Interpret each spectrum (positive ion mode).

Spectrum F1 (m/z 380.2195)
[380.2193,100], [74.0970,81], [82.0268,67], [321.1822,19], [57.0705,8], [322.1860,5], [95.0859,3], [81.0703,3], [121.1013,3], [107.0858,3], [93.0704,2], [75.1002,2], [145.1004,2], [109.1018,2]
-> Likely formula C22H31NO3 ([M+Na]+, ion C22H31NNaO3+). Likely class: Prenol lipids. This ion alone may not settle the call. (p = 0.82). Retention 8.0 min.
Assigned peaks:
- 57.0705 = C4H9+
- 74.0970 = C4H12N+
- 82.0268 = C2H5NNaO+
- 321.1822 = C20H26NaO2+ (C2H5NO lost)
- 380.2193 = precursor

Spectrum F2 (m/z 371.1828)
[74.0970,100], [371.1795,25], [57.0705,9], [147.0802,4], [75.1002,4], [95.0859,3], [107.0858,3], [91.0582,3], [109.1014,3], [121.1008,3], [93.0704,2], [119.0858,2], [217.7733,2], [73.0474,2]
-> Likely formula C20H28O5 ([M+Na]+, ion C20H28NaO5+). Much of the strong signal is not assigned to this ion. Retention 8.1 min.

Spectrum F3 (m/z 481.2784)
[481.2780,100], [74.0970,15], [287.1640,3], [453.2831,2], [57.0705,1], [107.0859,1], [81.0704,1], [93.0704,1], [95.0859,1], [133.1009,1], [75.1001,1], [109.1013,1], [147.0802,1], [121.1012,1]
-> Tentative composition C24H42NaO8+. This ion alone may not settle the call. Retention 8.1 min.

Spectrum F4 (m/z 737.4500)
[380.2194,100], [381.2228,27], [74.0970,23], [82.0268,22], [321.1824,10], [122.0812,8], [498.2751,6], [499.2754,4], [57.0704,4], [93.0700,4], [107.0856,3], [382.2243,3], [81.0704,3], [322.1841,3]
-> Tentative composition C44H62N2NaO6+. (p = 0.85). Retention 8.0 min.
Assigned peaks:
- 74.0970 = C4H12N+
- 82.0268 = C2H5NNaO+
- 122.0812 = C4H12NO3+
- 321.1824 = C20H26NaO2+
- 380.2194 = C22H31NNaO3+

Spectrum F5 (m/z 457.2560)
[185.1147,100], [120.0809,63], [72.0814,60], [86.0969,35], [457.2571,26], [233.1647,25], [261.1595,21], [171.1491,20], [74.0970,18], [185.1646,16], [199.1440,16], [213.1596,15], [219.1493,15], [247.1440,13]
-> By mass alone: 171.1491 C9H19N2O+, 120.0809 C8H10N+, 86.0969 C5H12N+, 74.0970 C4H12N+, 72.0814 C4H10N+. Possible markers: 120.0809 (phenylalanine immonium), 86.0969 (leucine or isoleucine immonium). Tentative formulas, best first: C23H33N6O4+, score 0.09. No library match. Retention 8.1 min.

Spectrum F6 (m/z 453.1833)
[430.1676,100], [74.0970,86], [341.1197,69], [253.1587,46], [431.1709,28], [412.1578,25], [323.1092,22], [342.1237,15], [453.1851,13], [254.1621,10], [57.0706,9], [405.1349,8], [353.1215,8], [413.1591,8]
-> No formula scored well. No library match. Retention 8.1 min.

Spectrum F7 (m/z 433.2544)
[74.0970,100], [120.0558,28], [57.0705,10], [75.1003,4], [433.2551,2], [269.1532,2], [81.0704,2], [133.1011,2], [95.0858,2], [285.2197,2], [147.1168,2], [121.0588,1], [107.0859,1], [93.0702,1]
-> By mass alone: 120.0558 C6H6N3+, 74.0970 C4H12N+. No formula scored well. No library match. Retention 8.1 min.

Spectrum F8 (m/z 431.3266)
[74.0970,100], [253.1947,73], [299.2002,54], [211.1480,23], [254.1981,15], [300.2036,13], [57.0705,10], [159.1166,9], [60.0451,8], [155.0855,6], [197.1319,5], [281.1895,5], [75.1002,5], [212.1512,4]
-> Tentative composition C26H43N2O3+. (p = 0.53). Retention 8.0 min.
Assigned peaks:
- 57.0705 = C4H9+
- 60.0451 = C2H6NO+
- 74.0970 = C4H12N+
- 155.0855 = C12H11+
- 197.1319 = C15H17+
- 211.1480 = C16H19+
- 253.1947 = C19H25+ (C7H18N2O3 lost)
- 299.2002 = C20H27O2+ (C6H16N2O lost)

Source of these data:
Source given for the study: environmental samples
Instrument: Q Exactive HF
Preparation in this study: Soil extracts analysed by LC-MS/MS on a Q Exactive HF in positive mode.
Setting: forest
Material: forest soil
Method: positive mode LC-MS/MS, Q Exactive HF
Data set: Tuebingen Forest Soil Meta-Metabolome
MassIVE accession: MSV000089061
